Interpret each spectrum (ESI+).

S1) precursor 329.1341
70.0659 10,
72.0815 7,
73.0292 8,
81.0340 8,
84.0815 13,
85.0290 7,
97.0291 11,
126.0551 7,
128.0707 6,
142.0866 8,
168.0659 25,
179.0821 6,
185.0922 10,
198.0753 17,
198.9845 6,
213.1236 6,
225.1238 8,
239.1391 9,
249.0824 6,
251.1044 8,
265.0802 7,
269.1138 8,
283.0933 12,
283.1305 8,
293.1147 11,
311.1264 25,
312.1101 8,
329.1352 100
Ion formula probably C14H21N2O7+. RT = 3.1 min

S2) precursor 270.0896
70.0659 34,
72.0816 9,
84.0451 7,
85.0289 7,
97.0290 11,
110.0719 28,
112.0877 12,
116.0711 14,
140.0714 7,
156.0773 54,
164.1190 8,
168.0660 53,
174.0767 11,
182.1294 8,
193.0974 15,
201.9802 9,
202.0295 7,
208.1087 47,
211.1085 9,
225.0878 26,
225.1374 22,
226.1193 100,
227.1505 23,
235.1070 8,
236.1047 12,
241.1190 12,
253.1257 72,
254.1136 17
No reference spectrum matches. No confident formula. Fragments with one fitting formula: 168.0660 C8H10NO3+, 156.0773 C6H10N3O2+, 70.0659 C4H8N+. Often a marker: 70.0659 (proline immonium); isomers are possible. RT = 3.1 min

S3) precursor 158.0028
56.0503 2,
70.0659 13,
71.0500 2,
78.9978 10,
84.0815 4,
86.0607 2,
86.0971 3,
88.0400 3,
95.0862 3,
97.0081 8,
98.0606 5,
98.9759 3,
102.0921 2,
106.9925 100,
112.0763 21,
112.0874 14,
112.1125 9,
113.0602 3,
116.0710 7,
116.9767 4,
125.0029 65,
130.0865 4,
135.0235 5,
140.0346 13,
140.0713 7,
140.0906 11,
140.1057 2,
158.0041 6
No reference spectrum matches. No confident formula. RT = 3.1 min

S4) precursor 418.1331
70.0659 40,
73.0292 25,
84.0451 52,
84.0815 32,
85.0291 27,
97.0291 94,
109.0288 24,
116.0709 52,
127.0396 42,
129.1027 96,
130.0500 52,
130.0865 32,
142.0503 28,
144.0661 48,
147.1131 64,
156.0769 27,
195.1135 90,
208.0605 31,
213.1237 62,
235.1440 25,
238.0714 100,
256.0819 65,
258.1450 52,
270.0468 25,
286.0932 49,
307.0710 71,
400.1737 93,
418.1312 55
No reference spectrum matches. No confident formula. Neutral losses: C5H8O4 to 286.0932, C6H10O5 to 256.0819, C6H12O6 to 238.0714. Fragments with one fitting formula: 147.1131 C6H15N2O2+, 129.1027 C6H13N2O+, 97.0291 C5H5O2+. RT = 3.2 min

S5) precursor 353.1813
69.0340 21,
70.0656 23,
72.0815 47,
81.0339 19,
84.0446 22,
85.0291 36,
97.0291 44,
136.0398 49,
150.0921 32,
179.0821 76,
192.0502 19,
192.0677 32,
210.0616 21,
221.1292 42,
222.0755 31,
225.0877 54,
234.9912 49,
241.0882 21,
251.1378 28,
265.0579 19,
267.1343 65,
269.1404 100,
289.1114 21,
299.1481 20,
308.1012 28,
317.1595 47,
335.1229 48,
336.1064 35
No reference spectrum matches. Tentative formulas, best first: C16H25N4O5+ 0.11. Fragments with one fitting formula: 97.0291 C5H5O2+, 85.0291 C4H5O2+, 72.0815 C4H10N+. RT = 3.2 min

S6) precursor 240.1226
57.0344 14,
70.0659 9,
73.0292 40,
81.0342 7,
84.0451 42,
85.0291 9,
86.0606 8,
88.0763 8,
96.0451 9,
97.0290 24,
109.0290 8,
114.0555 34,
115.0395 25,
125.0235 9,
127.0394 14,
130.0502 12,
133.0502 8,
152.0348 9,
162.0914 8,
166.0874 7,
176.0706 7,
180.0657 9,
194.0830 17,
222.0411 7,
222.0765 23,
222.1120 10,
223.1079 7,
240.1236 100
Ion formula probably C12H18NO4+. RT = 3.1 min

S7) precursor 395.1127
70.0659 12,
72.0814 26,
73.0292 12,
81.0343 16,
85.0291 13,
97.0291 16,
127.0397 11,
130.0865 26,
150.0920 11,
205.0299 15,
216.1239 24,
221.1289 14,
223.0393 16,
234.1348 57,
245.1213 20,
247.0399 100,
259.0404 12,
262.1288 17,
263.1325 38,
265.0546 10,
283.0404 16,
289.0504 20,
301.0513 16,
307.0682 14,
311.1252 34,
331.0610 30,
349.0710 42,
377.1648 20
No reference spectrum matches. No confident formula. Fragments with one fitting formula: 130.0865 C6H12NO2+, 97.0291 C5H5O2+, 72.0814 C4H10N+. RT = 3.1 min

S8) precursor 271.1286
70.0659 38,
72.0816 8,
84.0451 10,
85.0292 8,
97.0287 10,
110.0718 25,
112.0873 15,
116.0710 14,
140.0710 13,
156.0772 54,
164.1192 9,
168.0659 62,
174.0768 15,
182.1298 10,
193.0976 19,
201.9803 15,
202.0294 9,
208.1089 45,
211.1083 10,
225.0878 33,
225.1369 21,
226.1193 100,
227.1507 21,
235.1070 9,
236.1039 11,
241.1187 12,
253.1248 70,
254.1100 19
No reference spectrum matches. No confident formula. Neutral losses: CH2O to 241.1187, C2H6O to 225.0878, C2H4O2 to 211.1083. Fragments with one fitting formula: 168.0659 C8H10NO3+, 110.0718 C5H8N3+, 70.0659 C4H8N+. Often a marker: 110.0718 (histidine immonium), 70.0659 (proline immonium); isomers are possible. RT = 3.1 min

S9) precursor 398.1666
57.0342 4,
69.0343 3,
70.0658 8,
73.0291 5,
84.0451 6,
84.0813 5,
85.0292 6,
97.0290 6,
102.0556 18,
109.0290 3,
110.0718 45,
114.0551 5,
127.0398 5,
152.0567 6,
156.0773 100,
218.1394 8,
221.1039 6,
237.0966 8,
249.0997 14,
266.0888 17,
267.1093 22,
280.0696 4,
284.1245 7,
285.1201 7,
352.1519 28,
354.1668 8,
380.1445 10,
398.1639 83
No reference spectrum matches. Tentative formulas, best first: C16H24N5O7+ 0.40. Fragments with one fitting formula: 156.0773 C6H10N3O2+, 110.0718 C5H8N3+, 102.0556 C4H8NO2+. Often a marker: 110.0718 (histidine immonium); isomers are possible. RT = 3.2 min

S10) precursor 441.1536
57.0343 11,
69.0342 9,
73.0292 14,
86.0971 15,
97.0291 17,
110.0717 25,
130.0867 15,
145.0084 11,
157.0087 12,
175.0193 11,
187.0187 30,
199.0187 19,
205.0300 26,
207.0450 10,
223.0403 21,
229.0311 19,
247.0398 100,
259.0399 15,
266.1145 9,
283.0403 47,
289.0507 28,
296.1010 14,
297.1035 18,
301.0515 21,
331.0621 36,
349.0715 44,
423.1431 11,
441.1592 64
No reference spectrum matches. No confident formula. Fragments with one fitting formula: 130.0867 C6H12NO2+, 110.0717 C5H8N3+, 97.0291 C5H5O2+. Often a marker: 110.0717 (histidine immonium); isomers are possible. RT = 3.2 min

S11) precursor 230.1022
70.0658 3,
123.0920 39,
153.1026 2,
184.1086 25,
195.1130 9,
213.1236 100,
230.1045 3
Ion formula probably C10H16NO5+. A better scan would help confirm this. Much of the strong signal is not assigned to this ion. RT = 3.1 min

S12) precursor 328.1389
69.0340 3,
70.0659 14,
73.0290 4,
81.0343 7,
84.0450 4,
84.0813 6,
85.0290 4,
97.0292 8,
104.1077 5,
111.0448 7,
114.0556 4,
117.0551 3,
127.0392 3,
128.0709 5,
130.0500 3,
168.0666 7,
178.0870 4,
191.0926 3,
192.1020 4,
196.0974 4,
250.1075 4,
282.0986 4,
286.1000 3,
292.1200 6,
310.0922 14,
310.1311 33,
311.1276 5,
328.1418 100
The ion is C15H22NO7+. RT = 3.1 min

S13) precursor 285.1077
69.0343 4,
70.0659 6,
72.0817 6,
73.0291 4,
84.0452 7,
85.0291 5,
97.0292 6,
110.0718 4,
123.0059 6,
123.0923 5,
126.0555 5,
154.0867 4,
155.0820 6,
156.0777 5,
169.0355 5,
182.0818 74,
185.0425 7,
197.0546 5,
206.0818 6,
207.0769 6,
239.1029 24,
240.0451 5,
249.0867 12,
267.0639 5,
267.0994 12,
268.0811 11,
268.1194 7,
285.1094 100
Likely formula C12H16N2O6 ([M+H]+, ion C12H17N2O6+). Class: Carboxylic acids and derivatives. RT = 3.2 min

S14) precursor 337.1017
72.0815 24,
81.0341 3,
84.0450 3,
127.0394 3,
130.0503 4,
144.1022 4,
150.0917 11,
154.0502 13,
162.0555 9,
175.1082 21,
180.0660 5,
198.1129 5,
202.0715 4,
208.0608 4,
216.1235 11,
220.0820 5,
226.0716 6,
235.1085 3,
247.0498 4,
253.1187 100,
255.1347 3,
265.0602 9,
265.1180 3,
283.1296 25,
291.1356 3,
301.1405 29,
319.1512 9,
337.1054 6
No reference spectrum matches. Tentative formulas, best first: C15H17N2O7+ 0.21. Fragments with one fitting formula: 154.0502 C7H8NO3+, 150.0917 C9H12NO+, 72.0815 C4H10N+. RT = 3.2 min

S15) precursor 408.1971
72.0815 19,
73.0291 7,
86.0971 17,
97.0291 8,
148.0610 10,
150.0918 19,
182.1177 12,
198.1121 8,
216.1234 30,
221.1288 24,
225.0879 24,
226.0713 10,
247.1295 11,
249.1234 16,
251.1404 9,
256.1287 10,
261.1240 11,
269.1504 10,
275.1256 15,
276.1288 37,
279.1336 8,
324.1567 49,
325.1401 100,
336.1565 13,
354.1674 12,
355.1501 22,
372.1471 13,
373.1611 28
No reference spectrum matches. No confident formula. Neutral losses: H2O + NH3 to 373.1611, 3 H2O to 354.1674. Fragments with one fitting formula: 150.0918 C9H12NO+, 86.0971 C5H12N+, 72.0815 C4H10N+. Often a marker: 86.0971 (leucine or isoleucine immonium); isomers are possible. RT = 3.1 min

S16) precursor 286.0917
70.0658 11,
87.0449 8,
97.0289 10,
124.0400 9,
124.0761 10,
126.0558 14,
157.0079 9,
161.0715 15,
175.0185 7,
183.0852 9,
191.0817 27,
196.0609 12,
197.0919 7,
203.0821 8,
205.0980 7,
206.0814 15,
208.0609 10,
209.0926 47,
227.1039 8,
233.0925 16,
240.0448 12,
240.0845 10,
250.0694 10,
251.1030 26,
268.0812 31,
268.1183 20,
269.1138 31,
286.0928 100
Reads as calcium adduct ion (CaC7H19N4O4Na+). RT = 3.1 min

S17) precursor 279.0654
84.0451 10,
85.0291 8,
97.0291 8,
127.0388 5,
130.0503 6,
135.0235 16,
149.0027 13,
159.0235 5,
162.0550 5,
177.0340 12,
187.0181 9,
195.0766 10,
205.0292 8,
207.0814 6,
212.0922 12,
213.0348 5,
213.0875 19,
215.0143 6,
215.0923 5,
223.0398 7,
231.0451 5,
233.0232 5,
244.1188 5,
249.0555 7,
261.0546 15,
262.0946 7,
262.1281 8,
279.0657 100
Reads as calcium adduct ion (CaC11H15N2O4+). RT = 3.2 min

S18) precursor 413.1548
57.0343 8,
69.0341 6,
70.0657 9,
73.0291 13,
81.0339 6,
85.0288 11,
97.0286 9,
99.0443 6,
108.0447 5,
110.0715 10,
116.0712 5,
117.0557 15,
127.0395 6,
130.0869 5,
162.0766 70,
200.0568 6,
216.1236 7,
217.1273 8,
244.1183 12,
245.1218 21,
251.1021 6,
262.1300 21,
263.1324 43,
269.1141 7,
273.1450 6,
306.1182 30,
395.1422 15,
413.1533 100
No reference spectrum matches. No confident formula. Fragments with one fitting formula: 162.0766 C6H12NO4+, 85.0288 C4H5O2+, 73.0291 C3H5O2+. RT = 3.2 min

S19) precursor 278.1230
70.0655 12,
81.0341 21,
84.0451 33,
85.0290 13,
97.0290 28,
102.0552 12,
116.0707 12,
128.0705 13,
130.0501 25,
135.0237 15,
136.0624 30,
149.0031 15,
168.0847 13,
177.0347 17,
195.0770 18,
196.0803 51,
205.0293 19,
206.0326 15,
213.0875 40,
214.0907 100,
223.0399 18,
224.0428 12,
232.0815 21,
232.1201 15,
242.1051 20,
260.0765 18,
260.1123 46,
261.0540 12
Ion formula probably C11H20NO7+. RT = 3.2 min

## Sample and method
Source given for the study: cereal vinegar sediment (food)
Instrument: Q Exactive HF-X
Method: positive mode, HSS T3, Q Exactive HF-X
Extract: 80% methanol
Material: cereal vinegar sediment
Dataset: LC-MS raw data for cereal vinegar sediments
